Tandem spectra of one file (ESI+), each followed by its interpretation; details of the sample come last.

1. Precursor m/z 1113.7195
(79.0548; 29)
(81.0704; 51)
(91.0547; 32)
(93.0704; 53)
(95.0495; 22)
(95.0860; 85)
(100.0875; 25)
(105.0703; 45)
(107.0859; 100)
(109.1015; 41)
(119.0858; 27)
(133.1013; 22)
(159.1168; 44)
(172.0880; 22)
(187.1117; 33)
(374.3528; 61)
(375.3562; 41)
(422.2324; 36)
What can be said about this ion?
C58H102N3O17+; most likely C58H103N3O18 as [M+H-H2O]+. No structure assigned. What was isolated is the M+1 isotope of that ion. RT 9.5 min.

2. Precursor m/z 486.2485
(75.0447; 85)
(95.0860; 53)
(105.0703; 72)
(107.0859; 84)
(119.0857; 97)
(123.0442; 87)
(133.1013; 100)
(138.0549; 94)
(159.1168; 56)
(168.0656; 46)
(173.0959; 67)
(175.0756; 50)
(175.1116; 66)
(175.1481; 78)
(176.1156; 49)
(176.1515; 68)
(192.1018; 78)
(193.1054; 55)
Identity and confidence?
Ion formula probably C27H36NO7+. This scan alone may not settle the call. RT 9.6 min.
Annotated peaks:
  75.0447 = C3H7O2+
  95.0860 = C7H11+
  105.0703 = C8H9+
  107.0859 = C8H11+
  119.0857 = C9H11+
  123.0442 = C7H7O2+
  133.1013 = C10H13+
  138.0549 = C7H8NO2+
  159.1168 = C12H15+
  168.0656 = C8H10NO3+
  173.0959 = C12H13O+
  175.0756 = C11H11O2+
  175.1116 = C12H15O+
  175.1481 = C13H19+
  192.1018 = C11H14NO2+

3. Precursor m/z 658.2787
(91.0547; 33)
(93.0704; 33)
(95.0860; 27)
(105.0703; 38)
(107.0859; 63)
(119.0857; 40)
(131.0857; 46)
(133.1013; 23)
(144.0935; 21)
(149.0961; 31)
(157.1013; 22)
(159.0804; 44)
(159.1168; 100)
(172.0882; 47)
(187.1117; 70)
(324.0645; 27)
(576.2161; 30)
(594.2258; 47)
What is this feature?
Small ions: 159.1168 C12H15+, 159.0804 C11H11O+, 157.1013 C12H13+, 149.0961 C10H13O+, 133.1013 C10H13+, 131.0857 C10H11+, 119.0857 C9H11+, 107.0859 C8H11+, 105.0703 C8H9+, 95.0860 C7H11+, 93.0704 C7H9+, 91.0547 C7H7+. Often a marker: 91.0547 (benzyl or tropylium); isomers are possible. RT 9.7 min.

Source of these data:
Organism or sample type: Streptomyces sp. 11-1-2
MS platform: Q Exactive
Study design: Streptomyces sp. 11-1-2, a potato scab pathogen, was cultured on two nutrient-rich agar media to profile its specialized metabolites, including the phytotoxins nigericin and geldanamycin. Extracts from strain cultures were compared with medium-only controls.
Sample metadata: material: agar culture ethyl acetate extract; genotype: wild type; medium: yeast extract-malt extract-starch agar; time: 14 days; strain: 11-1-2
Title: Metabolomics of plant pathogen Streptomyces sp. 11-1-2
Keywords: Streptomyces, Phytotoxin, Plant pathogen, metabolomics
